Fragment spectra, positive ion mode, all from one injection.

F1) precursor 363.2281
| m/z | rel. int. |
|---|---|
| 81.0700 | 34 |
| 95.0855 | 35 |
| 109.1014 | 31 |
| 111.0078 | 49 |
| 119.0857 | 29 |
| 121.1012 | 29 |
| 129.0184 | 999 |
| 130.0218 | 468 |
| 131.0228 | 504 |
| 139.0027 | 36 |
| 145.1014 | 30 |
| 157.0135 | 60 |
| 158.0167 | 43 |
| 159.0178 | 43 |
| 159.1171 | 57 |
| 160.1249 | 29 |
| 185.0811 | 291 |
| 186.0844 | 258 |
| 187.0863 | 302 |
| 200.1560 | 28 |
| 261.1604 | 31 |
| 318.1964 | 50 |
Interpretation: Low-mass fragments fit 159.1171 C12H15+, 157.0135 C6H5O5+, 129.0184 C5H5O4+. Retention time: 639 s.

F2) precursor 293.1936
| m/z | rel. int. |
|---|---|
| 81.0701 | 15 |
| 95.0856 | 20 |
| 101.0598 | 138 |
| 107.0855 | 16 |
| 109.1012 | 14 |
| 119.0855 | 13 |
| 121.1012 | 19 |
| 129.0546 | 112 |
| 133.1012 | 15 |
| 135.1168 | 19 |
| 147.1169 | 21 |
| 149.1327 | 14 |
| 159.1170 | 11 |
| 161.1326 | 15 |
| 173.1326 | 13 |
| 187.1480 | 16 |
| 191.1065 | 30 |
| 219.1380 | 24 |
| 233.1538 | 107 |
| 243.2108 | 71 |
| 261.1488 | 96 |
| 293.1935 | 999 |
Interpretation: The ion is C18H29OS+. A better scan would help confirm this. Retention time: 630 s.

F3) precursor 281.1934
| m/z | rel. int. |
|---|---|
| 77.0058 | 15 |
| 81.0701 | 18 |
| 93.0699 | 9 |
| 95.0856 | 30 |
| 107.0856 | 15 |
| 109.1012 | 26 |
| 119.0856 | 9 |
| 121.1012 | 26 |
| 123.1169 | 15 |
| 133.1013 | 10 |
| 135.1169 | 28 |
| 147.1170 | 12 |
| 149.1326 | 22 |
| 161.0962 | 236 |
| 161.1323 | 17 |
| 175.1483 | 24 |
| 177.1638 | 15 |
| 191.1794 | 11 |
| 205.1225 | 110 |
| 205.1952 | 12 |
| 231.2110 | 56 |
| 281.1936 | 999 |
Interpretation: Low-mass fragments fit 161.1323 C12H17+, 149.1326 C11H17+, 147.1170 C11H15+, 135.1169 C10H15+, 123.1169 C9H15+, 121.1012 C9H13+, 109.1012 C8H13+, 107.0856 C8H11+, 95.0856 C7H11+, 81.0701 C6H9+. Retention time: 609 s.

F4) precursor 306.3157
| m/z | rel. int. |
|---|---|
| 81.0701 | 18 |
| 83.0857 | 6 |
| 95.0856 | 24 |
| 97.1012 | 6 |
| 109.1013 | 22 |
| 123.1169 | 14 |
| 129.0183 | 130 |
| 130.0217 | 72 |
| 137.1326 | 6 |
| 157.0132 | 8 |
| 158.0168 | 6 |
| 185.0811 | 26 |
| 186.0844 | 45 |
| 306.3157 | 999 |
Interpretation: Low-mass fragments fit 123.1169 C9H15+, 109.1013 C8H13+, 95.0856 C7H11+, 81.0701 C6H9+. Retention time: 579 s.

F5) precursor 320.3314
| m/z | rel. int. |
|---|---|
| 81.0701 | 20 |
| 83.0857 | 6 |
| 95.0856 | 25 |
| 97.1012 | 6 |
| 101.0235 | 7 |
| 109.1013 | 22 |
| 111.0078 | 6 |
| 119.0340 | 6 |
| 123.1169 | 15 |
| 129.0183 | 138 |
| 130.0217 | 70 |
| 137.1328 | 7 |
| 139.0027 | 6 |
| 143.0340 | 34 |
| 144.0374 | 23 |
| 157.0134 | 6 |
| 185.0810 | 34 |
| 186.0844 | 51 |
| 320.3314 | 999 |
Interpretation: Low-mass fragments fit 123.1169 C9H15+, 109.1013 C8H13+, 101.0235 C4H5O3+, 95.0856 C7H11+, 81.0701 C6H9+. Retention time: 589 s.

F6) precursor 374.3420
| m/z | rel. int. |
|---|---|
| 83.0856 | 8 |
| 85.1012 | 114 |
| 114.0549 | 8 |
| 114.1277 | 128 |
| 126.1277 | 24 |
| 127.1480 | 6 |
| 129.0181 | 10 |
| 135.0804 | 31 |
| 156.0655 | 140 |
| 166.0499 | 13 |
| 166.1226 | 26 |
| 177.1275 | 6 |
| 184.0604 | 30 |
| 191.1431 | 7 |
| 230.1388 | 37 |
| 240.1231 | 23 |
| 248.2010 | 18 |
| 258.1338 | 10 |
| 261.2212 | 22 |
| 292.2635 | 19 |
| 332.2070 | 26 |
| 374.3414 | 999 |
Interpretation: C25H44NO+; most likely C25H43NO as [M+H]+. No structure assigned. Retention time: 587 s.
Fragment ions: 83.0856 C6H11+; 85.1012 C6H13+; 114.1277 C7H16N+; 126.1277 C8H16N+; 127.1480 C9H19+; 135.0804 C9H11O+; 166.1226 C10H16NO+; 177.1275 C12H17O+; 191.1431 C13H19O+; 248.2010 C16H26NO+; 261.2212 C18H29O+; 292.2635 C19H34NO+ (C6H10 lost); 374.3414 precursor

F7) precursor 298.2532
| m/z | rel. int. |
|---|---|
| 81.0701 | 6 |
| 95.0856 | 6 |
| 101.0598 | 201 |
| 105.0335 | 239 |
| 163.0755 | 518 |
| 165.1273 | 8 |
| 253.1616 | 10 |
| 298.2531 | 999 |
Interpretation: Ion formula probably C21H32N+. Possibly formed in the source. Retention time: 575 s.

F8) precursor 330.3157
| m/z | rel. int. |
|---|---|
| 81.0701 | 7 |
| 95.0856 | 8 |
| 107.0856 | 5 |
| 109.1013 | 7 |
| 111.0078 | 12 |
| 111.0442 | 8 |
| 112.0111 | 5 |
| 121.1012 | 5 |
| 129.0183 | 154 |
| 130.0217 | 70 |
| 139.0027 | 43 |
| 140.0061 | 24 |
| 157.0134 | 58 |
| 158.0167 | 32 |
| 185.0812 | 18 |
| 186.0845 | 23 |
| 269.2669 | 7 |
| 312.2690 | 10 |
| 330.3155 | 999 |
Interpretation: Ion formula probably C23H40N+. This ion alone may not settle the call. Retention time: 578 s.

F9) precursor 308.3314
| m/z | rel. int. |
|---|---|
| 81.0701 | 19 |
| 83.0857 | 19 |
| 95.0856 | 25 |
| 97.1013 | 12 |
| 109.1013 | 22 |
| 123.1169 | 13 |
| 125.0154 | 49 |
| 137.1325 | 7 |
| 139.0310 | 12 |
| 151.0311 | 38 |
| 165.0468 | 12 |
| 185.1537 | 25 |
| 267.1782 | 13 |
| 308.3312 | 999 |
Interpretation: The ion is C21H42N+. Retention time: 586 s.

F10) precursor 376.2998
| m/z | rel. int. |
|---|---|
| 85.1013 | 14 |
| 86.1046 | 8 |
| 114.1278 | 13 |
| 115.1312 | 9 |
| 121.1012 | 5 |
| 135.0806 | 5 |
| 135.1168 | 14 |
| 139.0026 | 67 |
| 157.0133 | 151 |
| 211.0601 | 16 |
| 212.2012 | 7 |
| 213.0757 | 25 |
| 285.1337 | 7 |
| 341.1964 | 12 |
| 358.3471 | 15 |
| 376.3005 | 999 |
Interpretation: Low-mass fragments fit 157.0133 C6H5O5+, 135.1168 C10H15+, 114.1278 C7H16N+, 85.1013 C6H13+. Retention time: 591 s.

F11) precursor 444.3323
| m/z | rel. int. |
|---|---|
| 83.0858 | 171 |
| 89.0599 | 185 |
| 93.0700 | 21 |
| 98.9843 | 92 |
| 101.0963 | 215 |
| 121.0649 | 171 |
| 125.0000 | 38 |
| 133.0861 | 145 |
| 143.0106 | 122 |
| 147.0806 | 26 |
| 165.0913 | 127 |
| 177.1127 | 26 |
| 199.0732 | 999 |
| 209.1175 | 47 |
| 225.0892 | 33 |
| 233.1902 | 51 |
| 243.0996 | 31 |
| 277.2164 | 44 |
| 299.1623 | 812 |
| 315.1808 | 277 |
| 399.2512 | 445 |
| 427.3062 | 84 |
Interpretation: C24H46NO6+; most likely C24H42O6 as [M+NH4]+. No structure assigned. Some main peaks are unassigned, so the spectrum may be mixed. Retention time: 632 s.

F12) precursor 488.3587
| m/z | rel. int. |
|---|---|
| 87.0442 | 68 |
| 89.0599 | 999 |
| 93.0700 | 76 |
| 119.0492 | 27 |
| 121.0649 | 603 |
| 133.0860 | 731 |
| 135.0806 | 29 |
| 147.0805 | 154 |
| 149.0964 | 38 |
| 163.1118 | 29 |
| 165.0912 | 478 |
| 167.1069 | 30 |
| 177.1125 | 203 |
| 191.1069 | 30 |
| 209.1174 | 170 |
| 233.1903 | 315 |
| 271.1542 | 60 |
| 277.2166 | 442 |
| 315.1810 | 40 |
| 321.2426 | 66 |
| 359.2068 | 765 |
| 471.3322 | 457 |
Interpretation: [M+NH4]+ of C26H46O7, probably CC(C)(C)CC(C)(C)c1ccc(OCCOCCOCCOCCOCCOCCO)cc1. Retention time: 631 s.
Fragment ions: 87.0442 C4H7O2+; 93.0700 C7H9+; 121.0649 C8H9O+; 147.0805 C10H11O+; 165.0912 C10H13O2+; 209.1174 C12H17O3+; 233.1903 C16H25O+ from *CCOc1ccc(C(C)(C)CC(C)(C)C)cc1; 271.1542 C14H23O5+; 315.1810 C16H27O6+; 359.2068 C18H31O7+ from *c1ccc(OCCOCCOCCOCCOCCOCCO)cc1; 471.3322 C26H47O7+ (NH3 lost)
Possible structures for C26H46O7 [M+NH4]+ (probability): 78% CC(C)(C)CC(C)(C)c1ccc(OCCOCCOCCOCCOCCOCCO)cc1; 22% other

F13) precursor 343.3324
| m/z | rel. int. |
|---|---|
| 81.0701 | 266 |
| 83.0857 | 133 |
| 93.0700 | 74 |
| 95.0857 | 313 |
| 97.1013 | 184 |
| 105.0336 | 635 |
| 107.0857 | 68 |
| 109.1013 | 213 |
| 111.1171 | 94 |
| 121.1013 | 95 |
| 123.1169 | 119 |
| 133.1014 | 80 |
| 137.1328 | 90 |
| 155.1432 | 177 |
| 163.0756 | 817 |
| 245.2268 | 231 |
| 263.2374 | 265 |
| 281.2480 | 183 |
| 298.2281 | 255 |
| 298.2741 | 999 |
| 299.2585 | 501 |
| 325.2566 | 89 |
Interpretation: Precursor loses C2H7N to 298.2741. Low-mass fragments fit 155.1432 C10H19O+, 137.1328 C10H17+, 133.1014 C10H13+, 123.1169 C9H15+, 121.1013 C9H13+, 111.1171 C8H15+, 109.1013 C8H13+, 107.0857 C8H11+, 97.1013 C7H13+, 95.0857 C7H11+, 93.0700 C7H9+, 83.0857 C6H11+, 81.0701 C6H9+. Formula candidates: C20H43N2O2+ (70% of fragment height). Retention time: 636 s.

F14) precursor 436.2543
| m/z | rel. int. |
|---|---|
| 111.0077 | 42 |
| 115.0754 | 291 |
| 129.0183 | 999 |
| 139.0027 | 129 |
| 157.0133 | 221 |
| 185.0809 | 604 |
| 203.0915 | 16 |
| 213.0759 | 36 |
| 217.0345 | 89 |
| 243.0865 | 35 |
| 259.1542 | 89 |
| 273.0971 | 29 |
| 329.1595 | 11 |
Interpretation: Tentatively CCCCOC(=O)COC(=O)CC(O)(CC(=O)OCCCC)C(=O)OCCCC or a related isomer (C20H34O9, [M+NH4]+). Retention time: 597 s.
Fragment ions: 111.0077 C5H3O3+; 115.0754 C6H11O2+; 129.0183 C5H5O4+; 157.0133 C6H5O5+; 185.0809 C9H13O4+; 217.0345 C8H9O7+; 259.1542 C13H23O5+

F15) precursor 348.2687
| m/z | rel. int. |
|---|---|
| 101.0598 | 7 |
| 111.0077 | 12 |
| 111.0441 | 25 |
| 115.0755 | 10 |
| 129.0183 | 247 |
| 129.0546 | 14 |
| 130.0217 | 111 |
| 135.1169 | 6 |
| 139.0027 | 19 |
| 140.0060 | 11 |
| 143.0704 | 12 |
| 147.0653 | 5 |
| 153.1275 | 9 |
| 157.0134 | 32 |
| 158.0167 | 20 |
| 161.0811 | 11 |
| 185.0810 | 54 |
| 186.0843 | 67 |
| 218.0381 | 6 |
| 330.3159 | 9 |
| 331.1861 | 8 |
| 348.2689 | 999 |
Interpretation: Low-mass fragments fit 143.0704 C7H11O3+, 129.0546 C6H9O3+, 129.0183 C5H5O4+, 111.0441 C6H7O2+. Retention time: 584 s.

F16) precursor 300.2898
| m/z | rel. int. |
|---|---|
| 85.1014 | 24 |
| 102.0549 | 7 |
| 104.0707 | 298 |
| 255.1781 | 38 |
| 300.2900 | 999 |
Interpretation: C18H38NO2+; most likely C18H37NO2 as [M+H]+. No structure assigned. Retention time: 593 s.
Fragment ions: 85.1014 C6H13+; 104.0707 C4H10NO2+; 300.2900 precursor
Possible structures (probability): 4% carboxymethyl-dimethyl-tetradecylazanium, CCCCCCCCCCCCCC[N+](C)(C)CC(=O)O as [M]+; 3% tetradecyl 4-aminobutanoate, CCCCCCCCCCCCCCOC(=O)CCCN as [M+H]+; 3% laurcetium, CCCCCCCCCCCC[N+](C)(C)CC(=O)OCC as [M]+; 90% other

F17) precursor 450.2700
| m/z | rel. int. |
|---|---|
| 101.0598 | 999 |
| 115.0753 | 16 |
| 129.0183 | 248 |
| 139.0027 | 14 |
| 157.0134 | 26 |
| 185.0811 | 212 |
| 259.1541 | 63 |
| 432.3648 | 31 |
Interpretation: C21H40NO9+; most likely C21H36O9 as [M+NH4]+. No structure assigned. Retention time: 606 s.
Fragment ions: 101.0598 C5H9O2+; 129.0183 C5H5O4+; 185.0811 C9H13O4+; 259.1541 C13H23O5+

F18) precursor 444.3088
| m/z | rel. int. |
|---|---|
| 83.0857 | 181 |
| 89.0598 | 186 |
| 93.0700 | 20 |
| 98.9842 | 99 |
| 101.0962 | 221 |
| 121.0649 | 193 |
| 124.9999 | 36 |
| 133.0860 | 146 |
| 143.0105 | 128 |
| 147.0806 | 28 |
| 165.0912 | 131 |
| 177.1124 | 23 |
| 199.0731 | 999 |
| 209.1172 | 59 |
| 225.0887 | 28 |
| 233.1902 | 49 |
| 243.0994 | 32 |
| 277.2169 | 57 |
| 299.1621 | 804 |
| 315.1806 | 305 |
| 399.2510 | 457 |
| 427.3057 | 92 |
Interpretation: Ion formula probably C20H47NO7P+. A better scan would help confirm this. Retention time: 632 s.
Fragment ions: 83.0857 C6H11+; 89.0598 C4H9O2+; 98.9842 H4O4P+; 101.0962 C6H13O+; 121.0649 C8H9O+; 133.0860 C6H13O3+; 143.0105 C2H8O5P+; 165.0912 C10H13O2+; 199.0731 C6H16O5P+; 209.1172 C12H17O3+; 233.1902 C16H25O+; 277.2169 C18H29O2+; 299.1621 C12H28O6P+; 399.2510 C18H40O7P+ (C2H7N lost)

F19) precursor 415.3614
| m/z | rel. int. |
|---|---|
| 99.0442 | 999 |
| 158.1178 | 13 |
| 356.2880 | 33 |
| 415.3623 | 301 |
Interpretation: Likely the lipid CAR 17:0 (C24H48NO4, [M]+). What was isolated is the M+1 isotope of that ion. Retention time: 627 s.

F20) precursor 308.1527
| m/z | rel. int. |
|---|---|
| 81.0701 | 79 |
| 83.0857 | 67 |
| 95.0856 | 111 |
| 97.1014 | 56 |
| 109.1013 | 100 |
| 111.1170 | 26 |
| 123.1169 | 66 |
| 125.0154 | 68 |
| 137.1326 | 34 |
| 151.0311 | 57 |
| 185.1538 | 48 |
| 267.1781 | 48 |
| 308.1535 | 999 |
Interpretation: Low-mass fragments fit 137.1326 C10H17+, 123.1169 C9H15+, 111.1170 C8H15+, 109.1013 C8H13+, 97.1014 C7H13+, 95.0856 C7H11+, 83.0857 C6H11+, 81.0701 C6H9+. Formula candidates: C13H26NO5S+ (76% of fragment height); C15H23N3O2P+ (93% of fragment height). Retention time: 587 s.

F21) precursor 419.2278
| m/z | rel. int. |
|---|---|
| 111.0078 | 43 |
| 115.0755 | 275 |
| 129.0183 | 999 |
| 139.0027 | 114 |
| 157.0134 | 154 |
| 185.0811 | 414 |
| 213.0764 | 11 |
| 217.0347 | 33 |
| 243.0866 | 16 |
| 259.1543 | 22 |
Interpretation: Tentatively CCCCOC(=O)COC(=O)CC(O)(CC(=O)OCCCC)C(=O)OCCCC or a related isomer (C20H34O9, [M+H]+). Retention time: 597 s.
Fragment ions: 111.0078 C5H3O3+; 115.0755 C6H11O2+; 129.0183 C5H5O4+; 157.0134 C6H5O5+; 185.0811 C9H13O4+

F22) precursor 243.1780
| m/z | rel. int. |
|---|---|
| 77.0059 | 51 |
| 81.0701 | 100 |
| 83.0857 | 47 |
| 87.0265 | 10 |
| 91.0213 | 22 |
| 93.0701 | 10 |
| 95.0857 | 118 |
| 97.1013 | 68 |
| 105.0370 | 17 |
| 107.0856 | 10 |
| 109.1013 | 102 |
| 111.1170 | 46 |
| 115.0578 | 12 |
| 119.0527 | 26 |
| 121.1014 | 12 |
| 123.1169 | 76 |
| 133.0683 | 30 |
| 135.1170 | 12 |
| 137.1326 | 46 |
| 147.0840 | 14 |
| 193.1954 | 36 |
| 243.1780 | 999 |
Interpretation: C14H27OS+; most likely C14H26OS as [M+H]+. No structure assigned. Retention time: 600 s.
Fragment ions: 77.0059 C2H5OS+; 81.0701 C6H9+; 83.0857 C6H11+; 87.0265 C4H7S+; 91.0213 C3H7OS+; 93.0701 C7H9+; 95.0857 C7H11+; 97.1013 C7H13+; 105.0370 C4H9OS+; 107.0856 C8H11+; 109.1013 C8H13+; 111.1170 C8H15+; 115.0578 C6H11S+; 119.0527 C5H11OS+; 121.1014 C9H13+; 123.1169 C9H15+; 133.0683 C6H13OS+; 135.1170 C10H15+; 137.1326 C10H17+; 147.0840 C7H15OS+ (C7H12 lost); 193.1954 C14H25+ (H2OS lost); 243.1780 precursor

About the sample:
Source given for the study: environmental samples
MS platform: Q Exactive
Study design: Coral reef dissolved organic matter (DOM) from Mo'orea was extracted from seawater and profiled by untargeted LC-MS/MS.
Material: seawater DOM (PPL extract)
Method: Q Exactive LC-MS/MS, PPL extract
Setting: coral reef, Mo'orea
Project: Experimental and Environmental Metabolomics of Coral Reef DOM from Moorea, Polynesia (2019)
